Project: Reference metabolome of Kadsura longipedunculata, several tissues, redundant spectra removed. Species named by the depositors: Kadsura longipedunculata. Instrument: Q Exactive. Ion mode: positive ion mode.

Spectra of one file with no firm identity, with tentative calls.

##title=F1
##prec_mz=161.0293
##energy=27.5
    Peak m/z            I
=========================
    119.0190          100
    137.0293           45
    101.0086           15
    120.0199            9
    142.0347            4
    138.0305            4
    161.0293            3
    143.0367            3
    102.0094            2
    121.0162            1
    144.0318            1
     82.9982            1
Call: Probably not a sample metabolite as such: magnesium adduct ion, MgC4H9O5+. (p = 0.83)

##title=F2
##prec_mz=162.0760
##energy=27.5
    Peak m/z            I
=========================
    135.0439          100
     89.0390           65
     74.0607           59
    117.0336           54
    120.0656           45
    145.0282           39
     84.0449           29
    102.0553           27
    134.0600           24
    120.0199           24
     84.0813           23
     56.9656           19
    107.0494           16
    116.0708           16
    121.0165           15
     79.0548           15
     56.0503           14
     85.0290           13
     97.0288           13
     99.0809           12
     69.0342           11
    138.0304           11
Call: Ion formula C6H12NO4+; adduct and structure open. Some main peaks are unassigned, so the spectrum may be mixed.

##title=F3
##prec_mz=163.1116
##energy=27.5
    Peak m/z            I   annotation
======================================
    135.0439          100
    163.1114           90  precursor
    107.0858           82 C8H11+ (C3H4O lost)
     93.0703           80 C7H9+ (C4H6O lost)
    105.0701           69 C8H9+ (C3H6O lost)
     89.0390           58 C7H5+ (C4H10O lost)
    117.0336           46
    145.1010           43 C11H13+ (H2O lost)
     79.0548           41 C6H7+ (C5H8O lost)
     91.0547           36 C7H7+ (C4H8O lost)
    103.0545           35 C8H7+ (C3H8O lost)
    131.0491           33
    145.0282           33
    121.1013           26 C9H13+ (C2H2O lost)
     81.0704           25 C6H9+ (C5H6O lost)
    107.0494           24 C7H7O+ (C4H8 lost)
    119.0856           23 C9H11+ (C2H4O lost)
    135.1167           23 C10H15+ (CO lost)
    121.0649           18 C8H9O+ (C3H6 lost)
     95.0496           18 C6H7O+ (C5H8 lost)
    117.0701           15 C9H9+ (C2H6O lost)
    135.0803           15 C9H11O+ (C2H4 lost)
Call: Ion formula C11H15O+; adduct and structure open. (p = 1.00)

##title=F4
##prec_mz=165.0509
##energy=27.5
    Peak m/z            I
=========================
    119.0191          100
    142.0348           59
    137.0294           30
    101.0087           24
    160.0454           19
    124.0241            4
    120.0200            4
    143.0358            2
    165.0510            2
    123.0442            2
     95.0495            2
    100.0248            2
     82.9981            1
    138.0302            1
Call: Probably not a sample metabolite as such: magnesium adduct ion, MgC6H9N2O2+. (p = 0.76)

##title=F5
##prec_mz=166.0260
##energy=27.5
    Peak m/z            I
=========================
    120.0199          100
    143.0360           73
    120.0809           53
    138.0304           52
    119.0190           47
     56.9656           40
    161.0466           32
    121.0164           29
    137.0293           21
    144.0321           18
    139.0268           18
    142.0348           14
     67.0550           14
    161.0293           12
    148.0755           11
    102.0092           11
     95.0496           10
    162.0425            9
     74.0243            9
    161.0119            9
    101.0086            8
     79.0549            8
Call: Neutral losses: CO to 138.0304, CH2O2 to 120.0199, CH2O2 + H2O to 102.0092. Low-mass fragments fit 95.0496 C6H7O+.

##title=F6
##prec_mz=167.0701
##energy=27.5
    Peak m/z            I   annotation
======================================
    167.0702          100  precursor
     93.0704           23 C7H9+ (C2H2O3 lost)
     79.0548           19 C6H7+ (C3H4O3 lost)
     91.0547           16 C7H7+ (C2H4O3 lost)
    121.0649           15 C8H9O+ (CH2O2 lost)
     83.0497           12 C5H7O+ (C4H4O2 lost)
    111.0444            8 C6H7O2+ (C3H4O lost)
    121.1013            8
     55.0551            7 C4H7+ (C5H4O3 lost)
     95.0496            7 C6H7O+ (C3H4O2 lost)
    107.0859            7
     81.0705            6 C6H9+ (C3H2O3 lost)
    109.0762            5
    121.0285            5 C7H5O2+ (C2H6O lost)
    139.0388            5 C7H7O3+ (C2H4 lost)
    149.0596            5 C9H9O2+ (H2O lost)
    123.0444            5 C7H7O2+ (C2H4O lost)
     97.0653            4 C6H9O+ (C3H2O2 lost)
     67.0550            4 C5H7+ (C4H4O3 lost)
    149.0233            4
    150.1023            4
     69.0343            3 C4H5O+ (C5H6O2 lost)
Call: Likely formula C9H10O3 ([M+H]+, ion C9H11O3+). (p = 0.78)

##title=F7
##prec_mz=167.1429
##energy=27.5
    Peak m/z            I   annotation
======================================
    139.0388          100
     55.0551           83 C4H7+ (C7H12O lost)
     83.0497           80 C5H7O+ (C6H12 lost)
     83.0861           37 C6H11+ (C5H8O lost)
    167.1428           31  precursor
    111.0807           30 C7H11O+ (C4H8 lost)
    121.1012           26 C9H13+ (C2H6O lost)
    107.0858           23 C8H11+ (C3H8O lost)
     67.0549           22 C5H7+ (C6H12O lost)
     69.0342           22 C4H5O+ (C7H14 lost)
     93.0703           20 C7H9+ (C4H10O lost)
     81.0704           17 C6H9+ (C5H10O lost)
    109.1013           16 C8H13+ (C3H6O lost)
     79.0548           15 C6H7+ (C5H12O lost)
    125.0963           13 C8H13O+ (C3H6 lost)
     69.0706           11 C5H9+ (C6H10O lost)
    150.1024           11
    123.0440           10
     95.0860           10 C7H11+ (C4H8O lost)
     59.0499           10 C3H7O+ (C8H12 lost)
     55.0187           10 C3H3O+ (C8H16 lost)
     97.1015            9 C7H13+ (C4H6O lost)
Call: Likely formula C11H18O ([M+H]+, ion C11H19O+). (p = 0.95)

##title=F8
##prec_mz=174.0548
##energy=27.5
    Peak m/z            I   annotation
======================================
    146.0599          100 C9H8NO+ (CO lost)
    174.0550           42  precursor
    150.9686           27
    118.0653           24 C8H8N+ (C2O2 lost)
     97.0288           18 C5H5O2+ (C5H3N lost)
     91.0547           15 C7H7+ (C3HNO2 lost)
    132.9582           11
     98.9845           11
     56.9656            9
     60.0452            9
    117.0574            8
     72.9378            7
     70.9585            7
    114.0552            6
     84.0450            5
    111.9846            5
     85.0289            5 C4H5O2+ (C6H3N lost)
     69.0342            5 C4H5O+ (C6H3NO lost)
    157.0762            5
    150.0075            4
    155.9740            4
    132.0445            4
Call: Likely formula C10H7NO2 ([M+H]+, ion C10H8NO2+). (p = 0.90)

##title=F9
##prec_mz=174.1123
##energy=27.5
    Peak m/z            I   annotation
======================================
     70.0658          100 C4H8N+ (C4H8O3 lost)
    174.1124           96  precursor
    156.1017           85 C8H14NO2+ (H2O lost)
    138.0912           54 C8H12NO+ (2 H2O lost)
    112.0759           36 C6H10NO+ (C2H6O2 lost)
    114.0551           26 C5H8NO2+ (C3H8O lost)
     82.0657           25 C5H8N+ (C3H8O3 lost)
    110.0967           23 C7H12N+ (CH2O2 + H2O lost)
     83.0497           23 C5H7O+ (C3H9NO2 lost)
    120.0809           23 C8H10N+ (3 H2O lost)
     56.9656           22
     67.0549           22 C5H7+ (C3H9NO3 lost)
     97.0288           22 C5H5O2+ (C3H11NO lost)
    111.0443           21 C6H7O2+ (C2H9NO lost)
    110.0604           21 C6H8NO+ (C2H8O2 lost)
     98.9845           20
    139.0388           20
    128.0706           20 C6H10NO2+ (C2H6O lost)
     95.0496           19 C6H7O+ (C2H9NO2 lost)
    157.0858           16 C8H13O3+ (NH3 lost)
    119.0188           14
    121.0650           14 C8H9O+ (2 H2O + NH3 lost)
Call: Likely formula C8H15NO3 ([M+H]+, ion C8H16NO3+). (p = 0.85).
Candidates for C8H15NO3 [M+H]+, with the chance of each: swainsonine, OC1CN2CCCC(O)C2C1O: 0.20 | other: 0.80

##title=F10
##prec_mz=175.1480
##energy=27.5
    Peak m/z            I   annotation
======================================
    175.1480          100  precursor
     98.9845          100
    119.0856           86 C9H11+ (C4H8 lost)
    133.1011           54 C10H13+ (C3H6 lost)
    105.0702           52 C8H9+ (C5H10 lost)
     91.0547           34 C7H7+ (C6H12 lost)
     81.0705           28 C6H9+ (C7H10 lost)
    157.1010           18
    131.0854           18 C10H11+ (C3H8 lost)
     95.0859           17 C7H11+ (C6H8 lost)
    147.1169           16 C11H15+ (C2H4 lost)
    142.0775           12
     69.0705           11 C5H9+ (C8H10 lost)
    147.0804           11
    107.0859           11 C8H11+ (C5H8 lost)
    129.0695           10
     93.0702            9 C7H9+ (C6H10 lost)
     97.0289            8
    145.1011            8 C11H13+ (C2H6 lost)
     55.0550            8 C4H7+ (C9H12 lost)
     70.0657            8
    117.0701            8 C9H9+ (C4H10 lost)
Call: Ion formula C13H19+; adduct and structure open. (p = 0.98).
Candidates for C13H20O [M+H-H2O]+, with the chance of each: Ionone, CC(=O)C=CC1C(C)=CCCC1(C)C: 0.10 | 2,4,7-Tridecatrienal, CCCCCC=CCC=CC=CC=O: 0.06 | CCC=CC=CC=CC=CC(O)CC (in silico): 0.04 | 6-prop-1-en-2-yl-2,3,4,4a,5,6,7,8-octahydronaphthalen-2-ol, C=C(C)C1CCC2=CC(O)CCC2C1: 0.04 | C=CC=CCC(O)C=CC=CCCC (in silico): 0.03 | other: 0.73

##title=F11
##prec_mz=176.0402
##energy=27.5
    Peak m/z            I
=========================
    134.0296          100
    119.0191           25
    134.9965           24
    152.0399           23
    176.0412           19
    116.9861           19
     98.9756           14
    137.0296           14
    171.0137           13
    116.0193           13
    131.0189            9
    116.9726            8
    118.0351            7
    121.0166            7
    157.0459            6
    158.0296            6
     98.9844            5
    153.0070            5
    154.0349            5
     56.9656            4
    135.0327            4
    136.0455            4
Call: Neutral losses: C2H2O to 134.0296, C2H4O2 to 116.0193.

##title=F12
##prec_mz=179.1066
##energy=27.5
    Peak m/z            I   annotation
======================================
    133.1012          100 C10H13+ (CH2O2 lost)
    105.0702           90 C8H9+ (C3H6O2 lost)
     91.0547           31 C7H7+ (C4H8O2 lost)
     93.0704           21 C7H9+ (C4H6O2 lost)
    147.0439           17
     81.0705           16 C6H9+ (C5H6O2 lost)
    179.1063           16  precursor
    123.0806           14 C8H11O+ (C3H4O lost)
     95.0860           13 C7H11+ (C4H4O2 lost)
    107.0858           13 C8H11+ (C3H4O2 lost)
    123.0442           12 C7H7O2+ (C4H8 lost)
     79.0549           12 C6H7+ (C5H8O2 lost)
    119.0495           12 C8H7O+ (C3H8O lost)
    161.0960           12 C11H13O+ (H2O lost)
    119.0857            9 C9H11+ (C2H4O2 lost)
     95.0496            8 C6H7O+ (C5H8O lost)
     67.0550            7 C5H7+ (C6H8O2 lost)
    137.0597            7 C8H9O2+ (C3H6 lost)
    151.0390            7
    131.0855            7 C10H11+ (CH4O2 lost)
    151.1118            6 C10H15O+ (CO lost)
    109.1014            5 C8H13+ (C3H2O2 lost)
Call: Likely formula C11H14O2 ([M+H]+, ion C11H15O2+). (p = 0.75).
Candidates, with the chance of each: Loliolide, CC1(C)CC(O)CC2(C)OC(=O)C=C12 as [M+H-H2O]+: 0.19 | 4a,7-dimethyl-6,8a-dihydro-5H-chromen-2-one, CC1=CC2OC(=O)C=CC2(C)CC1 as [M+H]+: 0.04 | other: 0.77

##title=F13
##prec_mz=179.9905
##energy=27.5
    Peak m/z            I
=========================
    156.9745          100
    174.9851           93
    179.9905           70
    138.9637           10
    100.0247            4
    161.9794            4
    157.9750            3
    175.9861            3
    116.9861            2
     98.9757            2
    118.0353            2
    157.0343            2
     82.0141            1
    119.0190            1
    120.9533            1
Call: Likely inorganic or metal-containing ion. (p = 0.80)

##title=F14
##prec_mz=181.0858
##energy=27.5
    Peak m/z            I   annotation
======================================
    163.0389          100
    137.0597           61 C8H9O2+ (C2H4O lost)
    135.0441           41 C8H7O2+ (C2H6O lost)
    135.0804           29 C9H11O+ (CH2O2 lost)
    145.0284           25
     91.0547           24 C7H7+ (C3H6O3 lost)
     83.0497           23 C5H7O+ (C5H6O2 lost)
    107.0858           21 C8H11+ (C2H2O3 lost)
    153.0909           21 C9H13O2+ (CO lost)
    117.0337           21 C8H5O+ (C2H8O2 lost)
    119.0493           19 C8H7O+ (C2H6O2 lost)
    181.0857           18  precursor
     89.0390           18 C7H5+ (C3H8O3 lost)
     79.0548           18 C6H7+ (C4H6O3 lost)
    111.0443           16 C6H7O2+ (C4H6O lost)
    107.0495           14 C7H7O+ (C3H6O2 lost)
     69.0342           13 C4H5O+ (C6H8O2 lost)
    116.9861           13
     98.9757           12
    151.0753           12 C9H11O2+ (CH2O lost)
     93.0704           12 C7H9+ (C3H4O3 lost)
    134.9966           11
Call: Ion formula C10H13O3+; adduct and structure open. (p = 1.00)

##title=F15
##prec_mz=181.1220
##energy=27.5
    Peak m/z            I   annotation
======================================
    111.0443          100 C6H7O2+ (C5H10 lost)
    125.0597           68 C7H9O2+ (C4H8 lost)
    181.1220           60  precursor
     55.0550           43 C4H7+ (C7H10O2 lost)
    107.0858           42 C8H11+ (C3H6O2 lost)
     93.0702           34 C7H9+ (C4H8O2 lost)
     98.9757           30
    135.0804           29 C9H11O+ (C2H6O lost)
    135.1167           29 C10H15+ (CH2O2 lost)
    116.9861           24
    163.1116           23 C11H15O+ (H2O lost)
    145.1009           23 C11H13+ (2 H2O lost)
     95.0860           20 C7H11+ (C4H6O2 lost)
     83.0497           18 C5H7O+ (C6H10O lost)
     97.0653           16 C6H9O+ (C5H8O lost)
     91.0546           15 C7H7+ (C4H10O2 lost)
    105.0701           15 C8H9+ (C3H8O2 lost)
    134.9964           14
     67.0549           13 C5H7+ (C6H10O2 lost)
     57.0707           13 C4H9+ (C7H8O2 lost)
     81.0705           12 C6H9+ (C5H8O2 lost)
     79.0547           11 C6H7+ (C5H10O2 lost)
Call: Likely formula C11H16O2 ([M+H]+, ion C11H17O2+). (p = 0.83)

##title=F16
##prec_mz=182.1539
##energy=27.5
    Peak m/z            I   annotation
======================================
    182.1539          100  precursor
     69.0706           75 C5H9+ (C6H11NO lost)
    109.1014           53 C8H13+ (C3H7NO lost)
     58.0295           40 C2H4NO+ (C9H16 lost)
    133.1012           33 C10H13+ (CH7NO lost)
    138.1276           26 C9H16N+ (C2H4O lost)
     81.0705           25 C6H9+ (C5H11NO lost)
     67.0550           25 C5H7+ (C6H13NO lost)
    107.0858           22 C8H11+ (C3H9NO lost)
    135.1168           22 C10H15+ (CH5NO lost)
    153.1273           16 C10H17O+ (CH3N lost)
    105.0702           15 C8H9+ (C3H11NO lost)
    114.0915           15 C6H12NO+ (C5H8 lost)
    126.0914           14 C7H12NO+ (C4H8 lost)
     93.0704           14 C7H9+ (C4H11NO lost)
    151.1117           11 C10H15O+ (CH5N lost)
     55.0550           10 C4H7+ (C7H13NO lost)
     84.0813           10 C5H10N+ (C6H10O lost)
    123.1170            9 C9H15+ (C2H5NO lost)
     83.0861            9 C6H11+ (C5H9NO lost)
    100.0761            9 C5H10NO+ (C6H10 lost)
     95.0860            8 C7H11+ (C4H9NO lost)
Call: Likely formula C11H19NO ([M+H]+, ion C11H20NO+). (p = 0.84)

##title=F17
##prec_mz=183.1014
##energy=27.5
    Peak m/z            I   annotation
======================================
    109.1014          100 C8H13+ (C2H2O3 lost)
     67.0550           50 C5H7+ (C5H8O3 lost)
     81.0705           42 C6H9+ (C4H6O3 lost)
    125.0598           41 C7H9O2+ (C3H6O lost)
    137.0961           31 C9H13O+ (CH2O2 lost)
     55.0187           17 C3H3O+ (C7H12O2 lost)
    165.0909           17 C10H13O2+ (H2O lost)
     95.0860           16 C7H11+ (C3H4O3 lost)
    183.1017           15  precursor
     79.0548           13 C6H7+ (C4H8O3 lost)
     95.0496           12 C6H7O+ (C4H8O2 lost)
     97.0652           10 C6H9O+ (C4H6O2 lost)
     71.0499            7 C4H7O+ (C6H8O2 lost)
    143.0703            7 C7H11O3+ (C3H4 lost)
    113.0600            7 C6H9O2+ (C4H6O lost)
     99.0446            7 C5H7O2+ (C5H8O lost)
     69.0342            6 C4H5O+ (C6H10O2 lost)
    105.0340            6 C7H5O+ (C3H10O2 lost)
    155.1060            6 C9H15O2+ (CO lost)
     55.0550            5 C4H7+ (C6H8O3 lost)
     93.0703            5 C7H9+ (C3H6O3 lost)
    109.0650            4 C7H9O+ (C3H6O2 lost)
Call: Likely formula C10H14O3 ([M+H]+, ion C10H15O3+). (p = 0.76)

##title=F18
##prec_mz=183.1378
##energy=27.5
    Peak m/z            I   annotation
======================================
     95.0860          100 C7H11+ (C4H8O2 lost)
    105.0338           74
    137.1323           62 C10H17+ (CH2O2 lost)
     81.0705           54 C6H9+ (C5H10O2 lost)
    165.1274           31 C11H17O+ (H2O lost)
     57.0707           29 C4H9+ (C7H10O2 lost)
    123.0805           29 C8H11O+ (C3H8O lost)
    183.1378           28  precursor
     67.0550           27 C5H7+ (C6H12O2 lost)
    109.1015           26 C8H13+ (C3H6O2 lost)
     69.0706           21 C5H9+ (C6H10O2 lost)
     95.0495           19 C6H7O+ (C5H12O lost)
    113.0599           17 C6H9O2+ (C5H10 lost)
     85.0654           16 C5H9O+ (C6H10O lost)
    109.0651           16 C7H9O+ (C4H10O lost)
    101.9503           15
     55.0551           13 C4H7+ (C7H12O2 lost)
     71.0499            9 C4H7O+ (C7H12O lost)
     69.0342            8 C4H5O+ (C7H14O lost)
     79.0547            8 C6H7+ (C5H12O2 lost)
     93.0701            7 C7H9+ (C4H10O2 lost)
    119.9606            7
Call: Likely formula C11H18O2 ([M+H]+, ion C11H19O2+). (p = 0.79)

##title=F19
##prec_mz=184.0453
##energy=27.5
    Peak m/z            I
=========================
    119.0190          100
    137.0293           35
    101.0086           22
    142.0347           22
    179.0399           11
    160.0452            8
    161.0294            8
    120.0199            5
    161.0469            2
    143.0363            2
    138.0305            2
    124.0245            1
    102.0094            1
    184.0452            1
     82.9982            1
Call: Probably not a sample metabolite as such: magnesium adduct ion, MgC6H10NO4+. (p = 0.63)

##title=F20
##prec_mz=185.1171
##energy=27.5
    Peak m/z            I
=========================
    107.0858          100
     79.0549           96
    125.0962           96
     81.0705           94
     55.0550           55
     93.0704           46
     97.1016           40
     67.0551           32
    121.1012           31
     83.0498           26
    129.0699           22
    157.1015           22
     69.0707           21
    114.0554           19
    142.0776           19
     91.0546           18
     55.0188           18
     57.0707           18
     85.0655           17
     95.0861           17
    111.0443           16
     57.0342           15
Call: Neutral losses: C2H4O2 to 125.0962, CH2O2 + H2O to 121.1012. Low-mass fragments fit 125.0962 C8H13O+, 121.1012 C9H13+, 114.0554 C5H8NO2+, 111.0443 C6H7O2+, 107.0858 C8H11+, 97.1016 C7H13+, 95.0861 C7H11+, 93.0704 C7H9+.

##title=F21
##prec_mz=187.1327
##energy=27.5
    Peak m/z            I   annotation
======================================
     85.0654          100 C5H9O+ (C5H10O2 lost)
    133.1012           80 C10H13+ (3 H2O lost)
     71.0499           77 C4H7O+ (C6H12O2 lost)
     67.0550           65 C5H7+ (C5H12O3 lost)
    109.1015           61 C8H13+ (C2H6O3 lost)
     81.0705           55 C6H9+ (C4H10O3 lost)
    105.0703           47 C8H9+ (C2H10O3 lost)
     91.0547           46 C7H7+ (C3H12O3 lost)
    151.1118           39 C10H15O+ (2 H2O lost)
    107.0859           38 C8H11+ (C2H8O3 lost)
     79.0548           18 C6H7+ (C4H12O3 lost)
     93.0705           15 C7H9+ (C3H10O3 lost)
    131.0857           14
     55.0550           13 C4H7+ (C6H12O3 lost)
    159.1167           12
    169.1221           12 C10H17O2+ (H2O lost)
     84.0450           11
    123.1173            9 C9H15+ (CH2O2 + H2O lost)
     83.0497            9 C5H7O+ (C5H12O2 lost)
     69.0705            9 C5H9+ (C5H10O3 lost)
    145.1009            9
    131.0491            8
Call: Likely formula C10H18O3 ([M+H]+, ion C10H19O3+). (p = 0.82)

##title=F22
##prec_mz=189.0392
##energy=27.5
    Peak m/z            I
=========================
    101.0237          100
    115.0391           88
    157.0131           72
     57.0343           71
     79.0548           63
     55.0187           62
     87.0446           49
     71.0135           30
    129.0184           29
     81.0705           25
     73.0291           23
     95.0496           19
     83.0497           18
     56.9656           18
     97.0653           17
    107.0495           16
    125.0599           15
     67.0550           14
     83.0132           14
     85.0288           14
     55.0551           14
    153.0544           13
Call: Neutral losses: CH4O to 157.0131, C2H4O2 to 129.0184, C2H2O3 to 115.0391. Low-mass fragments fit 157.0131 C6H5O5+, 129.0184 C5H5O4+, 115.0391 C5H7O3+, 101.0237 C4H5O3+, 87.0446 C4H7O2+, 85.0288 C4H5O2+, 83.0497 C5H7O+, 83.0132 C4H3O2+.
